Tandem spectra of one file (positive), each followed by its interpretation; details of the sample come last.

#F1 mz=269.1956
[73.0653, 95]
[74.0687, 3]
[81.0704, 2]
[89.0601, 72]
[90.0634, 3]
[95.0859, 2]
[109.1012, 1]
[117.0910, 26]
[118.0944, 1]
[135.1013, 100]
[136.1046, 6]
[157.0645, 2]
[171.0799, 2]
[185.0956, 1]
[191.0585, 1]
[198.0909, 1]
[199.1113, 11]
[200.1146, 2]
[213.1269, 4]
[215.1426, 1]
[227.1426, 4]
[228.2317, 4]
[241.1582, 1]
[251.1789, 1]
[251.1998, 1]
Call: The ion at 135.1013 would be the monomer if this is a proton-bound dimer. Low-mass fragments fit 135.1013 C6H15O3+. No formula scored well. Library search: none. Retention time: 42.2 min.

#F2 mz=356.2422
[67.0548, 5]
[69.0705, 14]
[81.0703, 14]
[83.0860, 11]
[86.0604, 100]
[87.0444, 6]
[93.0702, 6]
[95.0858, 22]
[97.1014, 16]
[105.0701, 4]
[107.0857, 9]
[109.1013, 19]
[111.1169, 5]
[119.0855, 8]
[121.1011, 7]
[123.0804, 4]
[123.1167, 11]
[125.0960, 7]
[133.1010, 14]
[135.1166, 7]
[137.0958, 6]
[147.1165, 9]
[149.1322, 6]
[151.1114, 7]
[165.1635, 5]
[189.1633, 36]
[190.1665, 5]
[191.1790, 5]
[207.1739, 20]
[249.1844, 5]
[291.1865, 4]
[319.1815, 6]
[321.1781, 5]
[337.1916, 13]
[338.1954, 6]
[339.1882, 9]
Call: Low-mass fragments fit 151.1114 C10H15O+, 149.1322 C11H17+, 147.1165 C11H15+, 137.0958 C9H13O+, 135.1166 C10H15+, 133.1010 C10H13+, 125.0960 C8H13O+, 123.1167 C9H15+, 121.1011 C9H13+, 119.0855 C9H11+, 111.1169 C8H15+, 109.1013 C8H13+, 107.0857 C8H11+, 97.1014 C7H13+, 95.0858 C7H11+, 93.0702 C7H9+, 87.0444 C4H7O2+. No formula scored well. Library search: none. Retention time: 42.2 min.

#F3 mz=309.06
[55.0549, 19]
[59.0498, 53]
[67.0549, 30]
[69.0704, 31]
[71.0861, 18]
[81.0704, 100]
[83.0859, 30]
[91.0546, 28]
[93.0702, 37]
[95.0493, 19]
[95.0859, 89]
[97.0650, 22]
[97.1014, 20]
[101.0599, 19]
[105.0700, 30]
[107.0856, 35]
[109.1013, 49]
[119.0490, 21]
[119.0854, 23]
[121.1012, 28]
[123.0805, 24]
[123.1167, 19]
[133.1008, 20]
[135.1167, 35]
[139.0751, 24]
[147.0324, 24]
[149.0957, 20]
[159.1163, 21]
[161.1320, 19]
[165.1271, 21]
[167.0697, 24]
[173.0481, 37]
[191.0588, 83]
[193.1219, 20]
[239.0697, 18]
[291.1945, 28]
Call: Low-mass fragments fit 139.0751 C8H11O2+, 123.0805 C8H11O+, 119.0854 C9H11+, 107.0856 C8H11+, 105.0700 C8H9+, 101.0599 C5H9O2+, 97.1014 C7H13+, 97.0650 C6H9O+, 95.0859 C7H11+, 95.0493 C6H7O+, 93.0702 C7H9+, 91.0546 C7H7+, 83.0859 C6H11+. No formula scored well. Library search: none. Retention time: 42.2 min.

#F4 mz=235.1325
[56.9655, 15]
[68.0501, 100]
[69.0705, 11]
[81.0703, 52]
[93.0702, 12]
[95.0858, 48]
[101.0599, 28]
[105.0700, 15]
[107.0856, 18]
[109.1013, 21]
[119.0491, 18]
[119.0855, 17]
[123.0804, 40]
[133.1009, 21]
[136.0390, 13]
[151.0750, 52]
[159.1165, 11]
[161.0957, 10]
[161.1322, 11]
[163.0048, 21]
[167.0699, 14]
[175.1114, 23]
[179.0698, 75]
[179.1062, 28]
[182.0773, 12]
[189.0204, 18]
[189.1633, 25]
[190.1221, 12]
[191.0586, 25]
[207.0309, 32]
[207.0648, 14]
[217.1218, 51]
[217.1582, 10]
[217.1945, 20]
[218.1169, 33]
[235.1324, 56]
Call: Low-mass fragments fit 161.1322 C12H17+, 159.1165 C12H15+, 133.1009 C10H13+, 123.0804 C8H11O+, 119.0855 C9H11+, 109.1013 C8H13+, 107.0856 C8H11+, 105.0700 C8H9+, 101.0599 C5H9O2+, 95.0858 C7H11+, 93.0702 C7H9+. No formula scored well. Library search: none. Retention time: 42.2 min.

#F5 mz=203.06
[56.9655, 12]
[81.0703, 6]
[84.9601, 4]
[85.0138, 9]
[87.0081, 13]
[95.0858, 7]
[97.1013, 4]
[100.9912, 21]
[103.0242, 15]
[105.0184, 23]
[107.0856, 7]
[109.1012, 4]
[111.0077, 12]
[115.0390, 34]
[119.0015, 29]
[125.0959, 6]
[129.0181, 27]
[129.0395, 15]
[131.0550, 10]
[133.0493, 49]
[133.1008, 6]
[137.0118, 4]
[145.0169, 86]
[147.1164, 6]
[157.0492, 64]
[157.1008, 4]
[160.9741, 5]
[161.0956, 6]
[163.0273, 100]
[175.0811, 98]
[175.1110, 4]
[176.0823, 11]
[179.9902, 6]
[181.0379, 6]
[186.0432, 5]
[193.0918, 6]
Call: Low-mass fragments fit 125.0959 C8H13O+, 95.0858 C7H11+. No formula scored well. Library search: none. Retention time: 42.2 min.

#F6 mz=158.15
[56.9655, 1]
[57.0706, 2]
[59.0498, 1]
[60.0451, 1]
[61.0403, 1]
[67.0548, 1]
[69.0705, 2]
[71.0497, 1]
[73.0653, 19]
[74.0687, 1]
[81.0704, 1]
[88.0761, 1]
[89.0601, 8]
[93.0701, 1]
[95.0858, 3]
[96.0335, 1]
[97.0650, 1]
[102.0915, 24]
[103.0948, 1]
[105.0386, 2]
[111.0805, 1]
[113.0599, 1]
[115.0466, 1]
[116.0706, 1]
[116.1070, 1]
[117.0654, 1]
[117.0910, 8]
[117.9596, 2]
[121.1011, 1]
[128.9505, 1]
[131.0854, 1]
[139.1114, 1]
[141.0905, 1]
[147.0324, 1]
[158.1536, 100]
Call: No formula scored well. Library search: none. Retention time: 42.2 min.

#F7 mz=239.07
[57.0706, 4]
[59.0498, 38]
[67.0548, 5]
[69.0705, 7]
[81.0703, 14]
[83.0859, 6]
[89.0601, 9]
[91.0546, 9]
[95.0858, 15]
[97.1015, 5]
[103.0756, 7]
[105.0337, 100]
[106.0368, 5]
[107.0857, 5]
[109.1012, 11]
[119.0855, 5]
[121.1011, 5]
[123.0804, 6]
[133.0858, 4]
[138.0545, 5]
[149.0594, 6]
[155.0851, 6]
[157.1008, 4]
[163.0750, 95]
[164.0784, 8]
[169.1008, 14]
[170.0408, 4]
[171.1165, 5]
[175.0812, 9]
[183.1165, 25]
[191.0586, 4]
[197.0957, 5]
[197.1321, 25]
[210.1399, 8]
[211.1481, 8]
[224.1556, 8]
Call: Low-mass fragments fit 103.0756 C5H11O2+, 95.0858 C7H11+, 91.0546 C7H7+, 89.0601 C4H9O2+, 83.0859 C6H11+. No formula scored well. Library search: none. Retention time: 42.1 min.

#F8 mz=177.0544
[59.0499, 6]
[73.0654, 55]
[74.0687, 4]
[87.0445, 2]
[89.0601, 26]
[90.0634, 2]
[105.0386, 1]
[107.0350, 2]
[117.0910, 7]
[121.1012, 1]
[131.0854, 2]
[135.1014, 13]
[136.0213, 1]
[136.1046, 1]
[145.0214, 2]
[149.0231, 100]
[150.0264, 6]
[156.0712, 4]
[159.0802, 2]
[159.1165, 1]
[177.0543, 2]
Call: No formula scored well. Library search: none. Retention time: 42.0 min.

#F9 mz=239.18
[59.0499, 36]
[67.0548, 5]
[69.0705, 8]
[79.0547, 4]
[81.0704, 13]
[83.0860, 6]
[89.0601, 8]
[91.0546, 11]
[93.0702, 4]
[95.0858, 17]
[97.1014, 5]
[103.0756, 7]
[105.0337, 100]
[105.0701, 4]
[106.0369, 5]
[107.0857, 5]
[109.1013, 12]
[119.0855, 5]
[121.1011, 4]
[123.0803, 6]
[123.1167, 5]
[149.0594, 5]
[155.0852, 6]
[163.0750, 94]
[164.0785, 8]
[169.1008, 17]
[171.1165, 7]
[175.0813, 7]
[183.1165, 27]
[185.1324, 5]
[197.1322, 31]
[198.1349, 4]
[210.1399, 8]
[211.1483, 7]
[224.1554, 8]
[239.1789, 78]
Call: Low-mass fragments fit 171.1165 C13H15+, 169.1008 C13H13+, 155.0852 C12H11+, 109.1013 C8H13+, 107.0857 C8H11+, 95.0858 C7H11+, 91.0546 C7H7+. No formula scored well. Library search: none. Retention time: 42.0 min.

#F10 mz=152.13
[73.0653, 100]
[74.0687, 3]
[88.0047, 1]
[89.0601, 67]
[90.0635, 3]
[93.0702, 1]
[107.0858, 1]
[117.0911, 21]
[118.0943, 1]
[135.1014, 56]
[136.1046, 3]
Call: No formula scored well. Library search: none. Retention time: 42.2 min.

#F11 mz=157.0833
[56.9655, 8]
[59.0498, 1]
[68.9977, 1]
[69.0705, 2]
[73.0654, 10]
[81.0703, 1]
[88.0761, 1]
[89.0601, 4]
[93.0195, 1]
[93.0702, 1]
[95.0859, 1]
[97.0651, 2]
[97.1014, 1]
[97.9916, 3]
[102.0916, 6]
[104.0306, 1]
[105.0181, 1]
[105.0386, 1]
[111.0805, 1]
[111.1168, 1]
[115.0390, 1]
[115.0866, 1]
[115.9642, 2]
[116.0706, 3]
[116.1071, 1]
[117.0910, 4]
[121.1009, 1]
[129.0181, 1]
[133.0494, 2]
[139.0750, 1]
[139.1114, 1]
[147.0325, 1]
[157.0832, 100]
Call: Low-mass fragments fit 117.0910 C6H13O2+, 116.0706 C5H10NO2+, 115.0866 C5H11N2O+. No formula scored well. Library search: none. Retention time: 42.1 min.

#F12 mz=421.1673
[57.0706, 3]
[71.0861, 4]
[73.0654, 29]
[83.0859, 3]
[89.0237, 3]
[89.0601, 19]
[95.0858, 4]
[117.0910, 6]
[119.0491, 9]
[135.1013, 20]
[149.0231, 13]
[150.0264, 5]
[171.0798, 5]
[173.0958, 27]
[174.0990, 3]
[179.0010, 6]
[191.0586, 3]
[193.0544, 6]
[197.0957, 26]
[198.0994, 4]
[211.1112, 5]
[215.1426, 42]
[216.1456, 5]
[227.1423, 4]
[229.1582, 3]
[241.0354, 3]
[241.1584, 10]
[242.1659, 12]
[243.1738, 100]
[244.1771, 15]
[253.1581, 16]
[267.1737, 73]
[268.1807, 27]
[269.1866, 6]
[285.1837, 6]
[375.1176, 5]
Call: Low-mass fragments fit 171.0798 C12H11O+, 135.1013 C6H15O3+, 117.0910 C6H13O2+, 89.0601 C4H9O2+. No formula scored well. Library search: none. Retention time: 42.1 min.

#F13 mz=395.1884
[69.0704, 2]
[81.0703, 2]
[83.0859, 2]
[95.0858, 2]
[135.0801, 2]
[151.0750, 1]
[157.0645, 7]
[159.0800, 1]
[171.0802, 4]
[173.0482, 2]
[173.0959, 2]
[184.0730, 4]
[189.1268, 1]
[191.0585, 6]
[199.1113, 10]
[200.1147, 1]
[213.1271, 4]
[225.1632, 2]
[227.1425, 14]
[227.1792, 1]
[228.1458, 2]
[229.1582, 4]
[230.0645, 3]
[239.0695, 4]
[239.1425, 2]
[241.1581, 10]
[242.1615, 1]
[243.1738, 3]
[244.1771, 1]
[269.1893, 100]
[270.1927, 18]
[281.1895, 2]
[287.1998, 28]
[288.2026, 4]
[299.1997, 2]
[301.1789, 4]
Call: No formula scored well. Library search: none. Retention time: 42.1 min.

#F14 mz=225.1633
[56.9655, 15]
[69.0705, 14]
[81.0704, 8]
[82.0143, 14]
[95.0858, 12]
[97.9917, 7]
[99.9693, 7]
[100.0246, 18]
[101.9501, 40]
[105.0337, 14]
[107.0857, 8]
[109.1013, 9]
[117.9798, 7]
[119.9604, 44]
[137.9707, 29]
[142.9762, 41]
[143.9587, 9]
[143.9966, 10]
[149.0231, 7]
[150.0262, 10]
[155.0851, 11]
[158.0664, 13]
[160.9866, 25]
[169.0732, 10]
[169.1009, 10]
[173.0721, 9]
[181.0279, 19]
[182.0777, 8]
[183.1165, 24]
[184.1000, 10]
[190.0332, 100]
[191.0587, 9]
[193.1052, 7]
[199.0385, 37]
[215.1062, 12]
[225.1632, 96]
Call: Low-mass fragments fit 169.1009 C13H13+, 155.0851 C12H11+, 109.1013 C8H13+, 107.0857 C8H11+, 95.0858 C7H11+. No formula scored well. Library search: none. Retention time: 42.2 min.

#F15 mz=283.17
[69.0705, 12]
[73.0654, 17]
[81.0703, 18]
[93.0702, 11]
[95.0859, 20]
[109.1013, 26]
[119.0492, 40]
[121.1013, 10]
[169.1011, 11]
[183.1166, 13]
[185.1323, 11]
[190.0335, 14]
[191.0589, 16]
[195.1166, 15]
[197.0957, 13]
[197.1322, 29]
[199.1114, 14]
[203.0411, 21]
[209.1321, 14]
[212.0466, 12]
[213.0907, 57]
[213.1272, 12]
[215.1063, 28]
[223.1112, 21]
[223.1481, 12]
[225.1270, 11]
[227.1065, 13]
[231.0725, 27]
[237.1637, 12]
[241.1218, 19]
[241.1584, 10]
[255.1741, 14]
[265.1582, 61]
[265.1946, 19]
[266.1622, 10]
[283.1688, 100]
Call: Low-mass fragments fit 169.1011 C13H13+, 121.1013 C9H13+, 109.1013 C8H13+, 95.0859 C7H11+, 93.0702 C7H9+. No formula scored well. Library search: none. Retention time: 42.1 min.

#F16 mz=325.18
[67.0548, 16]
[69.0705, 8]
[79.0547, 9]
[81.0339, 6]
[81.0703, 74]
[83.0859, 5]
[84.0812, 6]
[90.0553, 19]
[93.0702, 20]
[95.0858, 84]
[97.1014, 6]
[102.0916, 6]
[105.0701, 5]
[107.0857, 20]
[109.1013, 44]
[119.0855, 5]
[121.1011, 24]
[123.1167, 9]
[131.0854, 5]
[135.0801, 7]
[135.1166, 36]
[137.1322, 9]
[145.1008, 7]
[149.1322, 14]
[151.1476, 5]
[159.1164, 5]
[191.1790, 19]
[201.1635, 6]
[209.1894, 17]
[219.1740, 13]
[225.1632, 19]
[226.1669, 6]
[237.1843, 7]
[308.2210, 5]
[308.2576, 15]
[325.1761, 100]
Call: Low-mass fragments fit 159.1164 C12H15+, 151.1476 C11H19+, 149.1322 C11H17+, 145.1008 C11H13+, 137.1322 C10H17+, 135.1166 C10H15+, 135.0801 C9H11O+, 131.0854 C10H11+, 123.1167 C9H15+, 121.1011 C9H13+, 119.0855 C9H11+, 109.1013 C8H13+, 107.0857 C8H11+, 105.0701 C8H9+, 102.0916 C5H12NO+, 97.1014 C7H13+, 95.0858 C7H11+, 93.0702 C7H9+, 90.0553 C3H8NO2+, 83.0859 C6H11+. No formula scored well. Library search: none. Retention time: 42.1 min.

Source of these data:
Source: Aspergillus wentii
Instrument: Q Exactive
Study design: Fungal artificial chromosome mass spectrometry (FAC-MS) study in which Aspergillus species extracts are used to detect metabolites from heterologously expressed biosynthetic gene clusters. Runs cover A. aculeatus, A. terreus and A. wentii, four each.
Project: FAC-MS A terreus
Tags: FAC-MS
